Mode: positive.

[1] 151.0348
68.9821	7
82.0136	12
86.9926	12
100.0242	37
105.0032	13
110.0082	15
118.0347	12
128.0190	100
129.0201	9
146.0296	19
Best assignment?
Likely magnesium adduct ion: MgC5H7N2O2+. Confidence 0.79. Retention time: 0.2 min.

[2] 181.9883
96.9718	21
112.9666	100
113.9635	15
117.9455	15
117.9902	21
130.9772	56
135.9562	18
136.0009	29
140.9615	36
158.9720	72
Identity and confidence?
Likely inorganic or metal-containing ion. A better scan would help confirm this. Confidence 0.78. Retention time: 0.2 min.

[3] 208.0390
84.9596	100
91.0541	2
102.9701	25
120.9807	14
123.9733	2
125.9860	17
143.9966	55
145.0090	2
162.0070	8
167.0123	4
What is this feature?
Likely calcium adduct ion: CaC7H10N3O2+. Confidence 0.80. Retention time: 0.3 min.

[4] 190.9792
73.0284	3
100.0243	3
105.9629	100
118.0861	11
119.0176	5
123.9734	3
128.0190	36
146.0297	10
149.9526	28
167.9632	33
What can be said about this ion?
Likely inorganic or metal-containing ion. Confidence 0.80. Retention time: 0.3 min.

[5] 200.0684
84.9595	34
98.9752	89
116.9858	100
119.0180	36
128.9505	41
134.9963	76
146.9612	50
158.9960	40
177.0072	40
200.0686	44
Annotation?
Likely calcium adduct ion: CaC4H15N3O2Na+. Confidence 0.58. Retention time: 0.2 min.

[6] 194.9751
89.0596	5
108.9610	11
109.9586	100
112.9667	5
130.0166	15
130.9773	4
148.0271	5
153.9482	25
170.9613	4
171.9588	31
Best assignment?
Likely inorganic or metal-containing ion. Confidence 0.80. Retention time: 0.3 min.

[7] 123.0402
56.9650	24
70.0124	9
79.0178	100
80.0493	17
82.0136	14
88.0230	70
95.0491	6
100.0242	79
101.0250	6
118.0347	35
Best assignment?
Likely magnesium adduct ion: MgC4H7N2O+. A better scan would help confirm this. Confidence 0.90. Retention time: 0.3 min.

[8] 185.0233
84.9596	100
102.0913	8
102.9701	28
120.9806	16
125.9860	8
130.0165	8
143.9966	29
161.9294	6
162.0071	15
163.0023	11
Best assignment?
Likely calcium adduct ion: CaC5H9N2O3+. Confidence 0.72. Retention time: 0.3 min.

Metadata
Source given for the study: built environment
Mass spectrometer: Q Exactive
Study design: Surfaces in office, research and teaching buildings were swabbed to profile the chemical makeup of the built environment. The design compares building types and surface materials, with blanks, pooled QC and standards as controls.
Setting: research building
Method: C18 positive ESI Q Exactive Plus
Extract: 50% ethanol
Material: linoleum surface swab
Surface location: floor_Lab
Data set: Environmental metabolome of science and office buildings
